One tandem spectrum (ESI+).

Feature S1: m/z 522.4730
85.1014 440 C6H13+
87.0443 120 C4H7O2+
89.0598 999
97.1013 74 C7H13+
107.0703 293 C4H11O3+
133.0860 213
151.0966 315 C6H15O4+
211.2417 91 C15H31+
289.2729 118 C17H37O3+
361.3316 132 C21H45O4+
Call: [M+NH4]+ of C29H60O6; a weak lead is CCCCCCCCCCCCCOCCOCCOCCOCCOCCOCCCCCC or something close to it. Retention time: 377 s.

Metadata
Organism or sample type: Amycolatopsis
Mass spectrometer: Q-Exactive
Preparation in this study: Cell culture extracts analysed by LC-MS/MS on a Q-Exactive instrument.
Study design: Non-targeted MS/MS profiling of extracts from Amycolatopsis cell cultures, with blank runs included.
Method: Q-Exactive LC-MS/MS
Material: cell culture extract
Data set: Amycolatopsis Extracts
Tags: Amycolatopsis, LC-MS/MS, extracts
MassIVE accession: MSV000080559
